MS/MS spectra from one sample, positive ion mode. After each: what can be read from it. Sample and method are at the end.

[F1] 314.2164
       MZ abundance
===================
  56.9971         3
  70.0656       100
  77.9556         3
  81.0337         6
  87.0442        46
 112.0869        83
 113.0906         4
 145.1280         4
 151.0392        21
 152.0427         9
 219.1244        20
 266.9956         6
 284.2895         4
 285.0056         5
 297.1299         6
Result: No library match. No formula scored well. Small ions: 112.0869 C5H10N3+, 87.0442 C4H7O2+, 81.0337 C5H5O+, 70.0656 C4H8N+. Commonly read as 70.0656 (proline immonium), though other structures fit. It comes off at 1.1 min.

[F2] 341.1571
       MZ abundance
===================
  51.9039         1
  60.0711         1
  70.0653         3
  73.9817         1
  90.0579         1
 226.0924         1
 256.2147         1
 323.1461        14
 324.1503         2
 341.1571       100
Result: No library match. No formula scored well. Losses from the precursor: H2O to 323.1461. Small ions: 70.0653 C4H8N+. Commonly read as 70.0653 (proline immonium), though other structures fit. It comes off at 1.1 min.

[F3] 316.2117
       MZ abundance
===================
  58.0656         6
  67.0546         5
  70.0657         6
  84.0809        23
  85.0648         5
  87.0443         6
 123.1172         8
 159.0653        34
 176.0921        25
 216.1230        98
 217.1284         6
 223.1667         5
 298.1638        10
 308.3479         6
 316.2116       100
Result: [M+H]+ of C16H29NO5; best candidate, uncertain: COC(=O)CCC(=O)OCCN1C(C)(C)CC(O)CC1(C)C. Estimated probability 0.62. It comes off at 1.2 min.
Ranked candidates for C16H29NO5 [M+H]+: COC(=O)CCC(=O)OCCN1C(C)(C)CC(O)CC1(C)C 62%; C=C(CC(=O)OC)OOCCN1C(C)(C)CC(O)CC1(C)C 6%; COC(=O)CCC(=O)OCCN1C(C)(C)CCC(O)C1(C)C 3%; other 29%

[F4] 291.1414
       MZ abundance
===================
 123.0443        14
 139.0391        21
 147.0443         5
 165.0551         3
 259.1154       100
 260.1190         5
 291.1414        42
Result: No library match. Ranked ion formulas (unconfirmed): C11H24NaO7+ (score 0.41, explains 91%). Losses from the precursor: CH4O to 259.1154. Small ions: 123.0443 C7H7O2+. It comes off at 1.1 min.

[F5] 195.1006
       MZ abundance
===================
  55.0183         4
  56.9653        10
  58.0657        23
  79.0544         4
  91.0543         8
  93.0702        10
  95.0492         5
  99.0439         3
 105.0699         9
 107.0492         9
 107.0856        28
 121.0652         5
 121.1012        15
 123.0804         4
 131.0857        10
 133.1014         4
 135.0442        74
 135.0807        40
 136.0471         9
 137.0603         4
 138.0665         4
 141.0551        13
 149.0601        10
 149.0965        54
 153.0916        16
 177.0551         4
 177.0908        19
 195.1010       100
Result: Ion C11H15O3+, likely [M+H]+ of C11H14O3; structure open. Estimated probability 0.80. It comes off at 1.3 min.

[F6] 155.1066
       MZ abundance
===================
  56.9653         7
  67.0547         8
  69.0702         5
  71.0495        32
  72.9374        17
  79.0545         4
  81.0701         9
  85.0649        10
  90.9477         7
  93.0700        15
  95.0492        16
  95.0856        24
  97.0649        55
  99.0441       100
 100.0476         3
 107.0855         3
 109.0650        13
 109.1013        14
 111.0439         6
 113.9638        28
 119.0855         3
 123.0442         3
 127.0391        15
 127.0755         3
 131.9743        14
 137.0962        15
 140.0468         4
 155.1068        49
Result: Ion C9H15O2+, likely [M+H]+ of C9H14O2; structure open. Estimated probability 0.86. It comes off at 1.4 min.

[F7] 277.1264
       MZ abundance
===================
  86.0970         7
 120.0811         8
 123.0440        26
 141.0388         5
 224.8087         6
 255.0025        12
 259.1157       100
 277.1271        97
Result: Ion C10H22NaO7+, likely [M+Na]+ of C10H22O7; structure open. This scan alone may not settle the call. Estimated probability 0.81. It comes off at 1.2 min.

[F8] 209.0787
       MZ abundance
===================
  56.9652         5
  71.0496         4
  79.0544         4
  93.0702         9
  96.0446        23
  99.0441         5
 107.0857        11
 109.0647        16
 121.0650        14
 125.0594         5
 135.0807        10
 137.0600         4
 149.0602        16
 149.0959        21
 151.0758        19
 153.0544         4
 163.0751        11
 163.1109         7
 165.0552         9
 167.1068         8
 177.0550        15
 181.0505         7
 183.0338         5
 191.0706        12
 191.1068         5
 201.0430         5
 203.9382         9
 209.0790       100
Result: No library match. No formula scored well. Small ions: 107.0857 C8H11+, 99.0441 C5H7O2+, 93.0702 C7H9+, 79.0544 C6H7+, 71.0496 C4H7O+. It comes off at 1.1 min.

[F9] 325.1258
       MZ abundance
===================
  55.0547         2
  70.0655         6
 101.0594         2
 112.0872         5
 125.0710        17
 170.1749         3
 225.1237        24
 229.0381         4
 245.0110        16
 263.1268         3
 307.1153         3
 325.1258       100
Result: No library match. No formula scored well. Losses from the precursor: H2O to 307.1153. Small ions: 125.0710 C6H9N2O+, 112.0872 C5H10N3+, 70.0655 C4H8N+, 55.0547 C4H7+. Commonly read as 70.0655 (proline immonium), though other structures fit. It comes off at 1.2 min.

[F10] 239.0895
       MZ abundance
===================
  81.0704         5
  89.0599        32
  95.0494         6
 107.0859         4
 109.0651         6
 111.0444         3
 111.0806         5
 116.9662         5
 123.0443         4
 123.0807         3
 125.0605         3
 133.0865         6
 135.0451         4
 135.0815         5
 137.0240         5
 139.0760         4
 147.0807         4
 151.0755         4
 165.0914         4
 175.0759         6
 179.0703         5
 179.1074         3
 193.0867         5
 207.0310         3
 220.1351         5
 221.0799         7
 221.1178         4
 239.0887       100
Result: Tentative composition C10H16NaO5+. This spectrum alone may not be enough to confirm it. Estimated probability 0.70. It comes off at 1.1 min.

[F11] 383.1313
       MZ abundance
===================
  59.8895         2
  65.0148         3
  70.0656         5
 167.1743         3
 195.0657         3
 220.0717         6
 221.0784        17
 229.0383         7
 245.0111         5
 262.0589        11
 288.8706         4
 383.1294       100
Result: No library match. No formula scored well. Losses from the precursor: C6H10O5 to 221.0784. Small ions: 70.0656 C4H8N+. Commonly read as 70.0656 (proline immonium), though other structures fit. It comes off at 1.1 min.

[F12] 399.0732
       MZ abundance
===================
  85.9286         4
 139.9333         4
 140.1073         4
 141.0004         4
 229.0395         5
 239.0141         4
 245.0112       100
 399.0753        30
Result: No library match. Ranked ion formulas (unconfirmed): C16H16N4NaO5S+ (score 0.08, explains 82%). It comes off at 1.1 min.

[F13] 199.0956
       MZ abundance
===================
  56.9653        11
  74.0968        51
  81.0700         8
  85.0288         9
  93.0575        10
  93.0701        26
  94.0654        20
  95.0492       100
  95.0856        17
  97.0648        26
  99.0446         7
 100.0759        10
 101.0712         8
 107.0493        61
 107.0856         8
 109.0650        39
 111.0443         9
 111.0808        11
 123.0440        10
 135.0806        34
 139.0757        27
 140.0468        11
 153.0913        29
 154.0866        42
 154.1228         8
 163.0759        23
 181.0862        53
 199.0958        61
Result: Ion C10H15O4+, likely [M+H]+ of C10H14O4; structure open. This scan alone may not settle the call. Estimated probability 0.78. It comes off at 1.1 min.

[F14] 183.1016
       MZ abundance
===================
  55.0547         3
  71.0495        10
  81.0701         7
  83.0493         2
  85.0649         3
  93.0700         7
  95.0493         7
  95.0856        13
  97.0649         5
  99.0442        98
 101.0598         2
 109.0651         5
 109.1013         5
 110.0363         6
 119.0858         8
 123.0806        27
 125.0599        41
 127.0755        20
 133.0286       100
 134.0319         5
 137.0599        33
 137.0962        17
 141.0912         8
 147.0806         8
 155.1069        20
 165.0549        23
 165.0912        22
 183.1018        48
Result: Ion C10H15O3+, likely [M+H]+ of C10H14O3; structure open. Estimated probability 0.84. It comes off at 1.3 min.

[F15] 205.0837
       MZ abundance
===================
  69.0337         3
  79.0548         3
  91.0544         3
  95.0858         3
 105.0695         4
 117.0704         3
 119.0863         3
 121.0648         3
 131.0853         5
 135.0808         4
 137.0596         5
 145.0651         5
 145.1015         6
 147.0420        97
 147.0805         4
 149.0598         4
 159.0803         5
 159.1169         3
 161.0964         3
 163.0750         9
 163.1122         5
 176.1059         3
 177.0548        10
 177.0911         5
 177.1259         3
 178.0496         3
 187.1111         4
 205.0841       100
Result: Tentative composition C10H14NaO3+. Estimated probability 0.73. It comes off at 1.1 min.
Ranked candidates for C10H14O3 [M+Na]+: 2,2,6-trimethyl-7,7a-dihydro-3aH-1,3-benzodioxol-4-one, CC1=CC(=O)C2OC(C)(C)OC2C1 9%; 2,2-dimethyl-4,4a,8,8a-tetrahydro-1,3-benzodioxin-5-one, CC1(C)OCC2C(=O)C=CCC2O1 7%; 5-[(4S)-2,2-dimethyl-1,3-dioxolan-4-yl]penta-2,4-dienal, CC1(C)OCC(C=CC=CC=O)O1 6%; 2,2,3a-trimethyl-4,7a-dihydro-1,3-benzodioxol-5-one, CC1(C)OC2C=CC(=O)CC2(C)O1 4%; 2,2,7a-trimethyl-3a,4-dihydro-1,3-benzodioxol-5-one, CC1(C)OC2CC(=O)C=CC2(C)O1 3%; other 71%

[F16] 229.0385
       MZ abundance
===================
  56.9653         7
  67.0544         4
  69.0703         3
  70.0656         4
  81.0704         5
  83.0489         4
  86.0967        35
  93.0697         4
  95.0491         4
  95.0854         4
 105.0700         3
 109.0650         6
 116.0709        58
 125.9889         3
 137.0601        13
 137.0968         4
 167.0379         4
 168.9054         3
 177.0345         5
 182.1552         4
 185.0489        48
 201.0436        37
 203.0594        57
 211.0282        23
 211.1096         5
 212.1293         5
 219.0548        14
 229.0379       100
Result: Reads as metal adduct ion. This scan alone may not settle the call. Estimated probability 0.70. It comes off at 1.1 min.

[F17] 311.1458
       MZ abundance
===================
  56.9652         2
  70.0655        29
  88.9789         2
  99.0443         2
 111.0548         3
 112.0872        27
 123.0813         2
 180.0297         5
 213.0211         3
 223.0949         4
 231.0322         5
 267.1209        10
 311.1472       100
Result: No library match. Ranked ion formulas (unconfirmed): C12H19N6O4+ (score 0.29, explains 77%). Small ions: 123.0813 C8H11O+, 112.0872 C5H10N3+, 111.0548 C5H7N2O+, 99.0443 C5H7O2+, 70.0655 C4H8N+. Commonly read as 70.0655 (proline immonium), though other structures fit. It comes off at 1.1 min.

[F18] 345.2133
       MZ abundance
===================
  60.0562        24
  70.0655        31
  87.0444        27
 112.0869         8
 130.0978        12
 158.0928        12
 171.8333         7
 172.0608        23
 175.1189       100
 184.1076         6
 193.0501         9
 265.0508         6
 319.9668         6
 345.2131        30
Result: Tentative composition C15H29N4O5+. Estimated probability 0.66. It comes off at 1.3 min.
Ranked candidates for C15H28N4O5 [M+H]+: N=C(N)NCCCC(NC(=O)CCCCCCCC(=O)O)C(=O)O (in silico) 14%; other 86%

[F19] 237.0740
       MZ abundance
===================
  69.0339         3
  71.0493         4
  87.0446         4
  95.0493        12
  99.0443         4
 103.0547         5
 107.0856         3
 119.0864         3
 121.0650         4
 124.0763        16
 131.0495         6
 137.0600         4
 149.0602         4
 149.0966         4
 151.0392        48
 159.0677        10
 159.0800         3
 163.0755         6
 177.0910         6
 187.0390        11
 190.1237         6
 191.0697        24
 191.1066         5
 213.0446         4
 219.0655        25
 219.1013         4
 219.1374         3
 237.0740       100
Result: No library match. No formula scored well. Losses from the precursor: CH2O2 to 191.0697. Small ions: 121.0650 C8H9O+, 99.0443 C5H7O2+, 95.0493 C6H7O+, 87.0446 C4H7O2+, 71.0493 C4H7O+. It comes off at 1.3 min.

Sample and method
Source: Homo sapiens
Mass spectrometer: Q Exactive
Study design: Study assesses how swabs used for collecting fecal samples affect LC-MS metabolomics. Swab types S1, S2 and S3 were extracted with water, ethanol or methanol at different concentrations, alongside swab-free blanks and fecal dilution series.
Extract: 50% ethanol
Method: C18 RP-UHPLC Q Exactive positive
Swab type: S3
Material: feces
Project: Mass Spectrometric Assessment of Swabs Used for Sample Collection
Tags: Swab, metabolomics, GNPS, feces
